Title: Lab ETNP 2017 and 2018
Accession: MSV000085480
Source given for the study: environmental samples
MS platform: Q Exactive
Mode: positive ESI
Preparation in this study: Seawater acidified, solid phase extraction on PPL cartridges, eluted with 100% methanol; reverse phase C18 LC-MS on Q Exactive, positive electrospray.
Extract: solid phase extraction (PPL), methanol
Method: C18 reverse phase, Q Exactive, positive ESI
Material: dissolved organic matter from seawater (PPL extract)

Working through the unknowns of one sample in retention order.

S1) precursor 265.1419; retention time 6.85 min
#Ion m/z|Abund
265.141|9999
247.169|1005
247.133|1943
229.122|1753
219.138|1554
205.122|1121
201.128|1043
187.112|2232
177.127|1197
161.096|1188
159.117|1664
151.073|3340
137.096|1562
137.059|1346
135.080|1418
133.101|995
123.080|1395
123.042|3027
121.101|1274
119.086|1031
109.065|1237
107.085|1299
Losses from the precursor: H2O to 247.133. Fragments with one fitting formula: 159.117 C12H15+, 135.080 C9H11O+, 119.086 C9H11+, 109.065 C7H9O+, 107.085 C8H11+. No formula scored well. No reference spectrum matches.

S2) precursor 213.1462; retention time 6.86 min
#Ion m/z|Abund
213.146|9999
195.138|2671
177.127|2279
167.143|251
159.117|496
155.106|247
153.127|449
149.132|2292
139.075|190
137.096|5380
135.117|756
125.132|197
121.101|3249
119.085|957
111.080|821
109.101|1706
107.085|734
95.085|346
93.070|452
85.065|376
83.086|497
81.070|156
No formula scored well. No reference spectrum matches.

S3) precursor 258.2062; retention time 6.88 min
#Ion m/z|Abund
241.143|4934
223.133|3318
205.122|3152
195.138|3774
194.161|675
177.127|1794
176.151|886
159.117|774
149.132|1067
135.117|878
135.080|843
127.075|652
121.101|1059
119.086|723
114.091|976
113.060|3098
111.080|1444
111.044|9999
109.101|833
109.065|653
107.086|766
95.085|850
Ion formula C14H28NO3+; adduct and structure open. This scan alone may not settle the call. Estimated probability 0.96.
Peak formulas, by exact mass: 95.085 C7H11+; 107.086 C8H11+; 109.065 C7H9O+; 109.101 C8H13+; 111.044 C6H7O2+; 111.080 C7H11O+; 113.060 C6H9O2+; 114.091 C6H12NO+; 119.086 C9H11+; 127.075 C7H11O2+; 135.080 C9H11O+; 135.117 C10H15+; 149.132 C11H17+; 159.117 C12H15+ loss of C2H13NO3; 177.127 C12H17O+ loss of C2H11NO2; 195.138 C12H19O2+ loss of C2H9NO
